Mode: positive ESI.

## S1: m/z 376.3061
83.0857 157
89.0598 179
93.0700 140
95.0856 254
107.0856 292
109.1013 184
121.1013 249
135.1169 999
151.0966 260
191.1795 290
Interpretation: Ion C20H42NO5+, likely [M+NH4]+ of C20H38O5; structure open. Confidence 0.89. Observed at 590 s.
Peak assignments: 191.1795 C14H23+ | 151.0966 C6H15O4+ | 135.1169 C10H15+ | 121.1013 C9H13+ | 109.1013 C8H13+ | 107.0856 C8H11+ | 95.0856 C7H11+ | 93.0700 C7H9+ | 83.0857 C6H11+

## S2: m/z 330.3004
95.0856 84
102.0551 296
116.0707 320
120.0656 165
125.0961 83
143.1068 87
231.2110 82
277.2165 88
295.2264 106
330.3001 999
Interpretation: [M+H]+ of C19H39NO3; a weak lead is CCCCCCCCCCCCCCCNC(C(=O)O)C(C)O or something close to it. Confidence 0.53. Observed at 590 s.
Peak assignments: 330.3001 C19H40NO3+ (precursor) | 231.2110 C17H27+ | 143.1068 C8H15O2+ | 125.0961 C8H13O+ | 120.0656 C4H10NO3+ | 116.0707 C5H10NO2+ | 102.0551 C4H8NO2+ | 95.0856 C7H11+
Chance of each structure for C19H39NO3 [M+H]+: CCCCCCCCCCCCCCCNC(C(=O)O)C(C)O 0.53 | something else 0.47

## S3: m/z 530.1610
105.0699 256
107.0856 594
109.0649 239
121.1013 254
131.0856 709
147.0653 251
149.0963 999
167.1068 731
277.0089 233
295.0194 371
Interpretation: Fragments with one fitting formula: 167.1068 C10H15O2+, 149.0963 C10H13O+, 147.0653 C6H11O4+, 131.0856 C10H11+, 121.1013 C9H13+, 109.0649 C7H9O+, 107.0856 C8H11+, 105.0699 C8H9+. Ranked ion formulas (unconfirmed): C30H25FNO7+ 0.47. Observed at 590 s.

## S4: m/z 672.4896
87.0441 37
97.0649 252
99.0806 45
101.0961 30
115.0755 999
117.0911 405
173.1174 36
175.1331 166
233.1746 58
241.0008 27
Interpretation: Ion C33H70NO12+, likely [M+NH4]+ of C33H66O12; structure open. Confidence 0.84. Observed at 591 s.
Peak assignments: 233.1746 C12H25O4+ | 175.1331 C9H19O3+ | 117.0911 C6H13O2+ | 115.0755 C6H11O2+ | 99.0806 C6H11O+ | 97.0649 C6H9O+
Chance of each structure for C33H66O12 [M+NH4]+: CC(O)COC(C)COC(C)COC(C)COC(C)COC(C)COC(C)COC(C)COC(C)COC(C)COCC1CO1 (in silico) 0.13 | something else 0.87

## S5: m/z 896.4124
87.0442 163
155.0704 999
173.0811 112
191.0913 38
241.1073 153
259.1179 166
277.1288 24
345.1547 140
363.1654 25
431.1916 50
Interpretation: [M+NH4]+ of C40H62O21, probably CC(O)CC(=O)OC(C)CC(=O)OC(C)CC(=O)OC(C)CC(=O)OC(C)CC(=O)OC(C)CC(=O)OC(C)CC(=O)OC(C)CC(=O)OC(C)CC(=O)OC(C)CC(=O)O. Confidence 0.71. Observed at 593 s.
Peak assignments: 431.1916 C20H31O10+ | 345.1547 C16H25O8+ | 259.1179 C12H19O6+ | 241.1073 C12H17O5+ | 173.0811 C8H13O4+ | 155.0704 C8H11O3+ | 87.0442 C4H7O2+
Chance of each structure for C40H62O21 [M+NH4]+: CC(O)CC(=O)OC(C)CC(=O)OC(C)CC(=O)OC(C)CC(=O)OC(C)CC(=O)OC(C)CC(=O)OC(C)CC(=O)OC(C)CC(=O)OC(C)CC(=O)OC(C)CC(=O)O 0.71 | something else 0.29

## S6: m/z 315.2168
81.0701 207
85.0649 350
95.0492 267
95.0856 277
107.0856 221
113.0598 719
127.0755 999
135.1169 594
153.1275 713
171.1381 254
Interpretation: Ion C17H31O5+, likely [M+H]+ of C17H30O5; structure open. Confidence 0.71. Observed at 593 s.
Peak assignments: 171.1381 C10H19O2+ | 153.1275 C10H17O+ | 135.1169 C10H15+ | 127.0755 C7H11O2+ | 113.0598 C6H9O2+ | 107.0856 C8H11+ | 95.0856 C7H11+ | 95.0492 C6H7O+ | 85.0649 C5H9O+ | 81.0701 C6H9+

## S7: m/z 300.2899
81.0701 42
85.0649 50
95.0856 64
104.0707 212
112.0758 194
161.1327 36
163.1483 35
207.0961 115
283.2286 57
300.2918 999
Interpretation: Fragments with one fitting formula: 104.0707 C4H10NO2+, 95.0856 C7H11+, 85.0649 C5H9O+, 81.0701 C6H9+. Observed at 593 s.

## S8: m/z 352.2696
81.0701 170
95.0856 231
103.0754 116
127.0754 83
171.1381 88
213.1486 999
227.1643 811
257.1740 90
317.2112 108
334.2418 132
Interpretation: Ion formula probably C17H38NO6+. Another ion of the same compound would help confirm this. Observed at 594 s.

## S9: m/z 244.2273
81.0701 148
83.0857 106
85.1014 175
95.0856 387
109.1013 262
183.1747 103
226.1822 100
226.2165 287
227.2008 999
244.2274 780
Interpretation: [M+H]+ of C14H29NO2; probably N-lauroylethanolamine, CCCCCCCCCCCC(=O)NCCO or a near isomer. Confidence 0.71. Observed at 594 s.
Peak assignments: 244.2274 C14H30NO2+ (precursor) | 227.2008 C14H27O2+ | 226.2165 C14H28NO+ | 183.1747 C12H23O+ | 109.1013 C8H13+ | 95.0856 C7H11+ | 85.1014 C6H13+ | 83.0857 C6H11+ | 81.0701 C6H9+

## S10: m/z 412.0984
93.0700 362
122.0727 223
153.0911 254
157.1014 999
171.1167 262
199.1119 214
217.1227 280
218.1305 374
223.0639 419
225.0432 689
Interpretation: Fragments with one fitting formula: 171.1167 C13H15+, 157.1014 C12H13+, 153.0911 C9H13O2+, 93.0700 C7H9+. Observed at 595 s.

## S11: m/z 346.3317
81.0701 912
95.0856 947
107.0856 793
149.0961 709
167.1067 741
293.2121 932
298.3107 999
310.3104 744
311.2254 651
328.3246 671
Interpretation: Precursor loses 2 H2O to 310.3104. Fragments with one fitting formula: 107.0856 C8H11+, 95.0856 C7H11+, 81.0701 C6H9+. Observed at 596 s.

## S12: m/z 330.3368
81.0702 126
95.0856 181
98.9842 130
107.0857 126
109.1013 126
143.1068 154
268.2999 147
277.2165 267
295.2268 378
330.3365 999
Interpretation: Ion formula probably C20H44NO2+. Observed at 598 s.

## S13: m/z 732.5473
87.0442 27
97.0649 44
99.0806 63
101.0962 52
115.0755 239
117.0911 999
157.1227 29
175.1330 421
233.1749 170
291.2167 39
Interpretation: [M+NH4]+ of C36H74O13, probably PPG (12), CC(O)COC(C)COC(C)COC(C)COC(C)COC(C)COC(C)COC(C)COC(C)COC(C)COC(C)COC(C)CO. Confidence 0.89. Observed at 598 s.
Peak assignments: 233.1749 C12H25O4+ | 175.1330 C9H19O3+ | 117.0911 C6H13O2+ | 115.0755 C6H11O2+ | 101.0962 C6H13O+ | 99.0806 C6H11O+ | 97.0649 C6H9O+
Chance of each structure for C36H74O13 [M+NH4]+: PPG (12), CC(O)COC(C)COC(C)COC(C)COC(C)COC(C)COC(C)COC(C)COC(C)COC(C)COC(C)COC(C)CO 0.89 | something else 0.11

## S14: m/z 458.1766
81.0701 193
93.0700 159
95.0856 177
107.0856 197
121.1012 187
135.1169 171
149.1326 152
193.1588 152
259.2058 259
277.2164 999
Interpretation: Fragments with one fitting formula: 149.1326 C11H17+, 135.1169 C10H15+, 121.1012 C9H13+, 107.0856 C8H11+, 95.0856 C7H11+, 93.0700 C7H9+, 81.0701 C6H9+. Observed at 598 s.

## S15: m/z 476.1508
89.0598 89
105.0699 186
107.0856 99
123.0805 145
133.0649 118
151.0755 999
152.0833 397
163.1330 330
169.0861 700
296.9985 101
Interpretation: Fragments with one fitting formula: 169.0861 C9H13O3+, 163.1330 C8H19O3+, 151.0755 C9H11O2+, 123.0805 C8H11O+, 107.0856 C8H11+, 105.0699 C8H9+, 89.0598 C4H9O2+. Ranked ion formulas (unconfirmed): C18H26N3O12+ 0.33. Observed at 599 s.

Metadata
Source given for the study: environmental samples
Instrument: Q Exactive
Study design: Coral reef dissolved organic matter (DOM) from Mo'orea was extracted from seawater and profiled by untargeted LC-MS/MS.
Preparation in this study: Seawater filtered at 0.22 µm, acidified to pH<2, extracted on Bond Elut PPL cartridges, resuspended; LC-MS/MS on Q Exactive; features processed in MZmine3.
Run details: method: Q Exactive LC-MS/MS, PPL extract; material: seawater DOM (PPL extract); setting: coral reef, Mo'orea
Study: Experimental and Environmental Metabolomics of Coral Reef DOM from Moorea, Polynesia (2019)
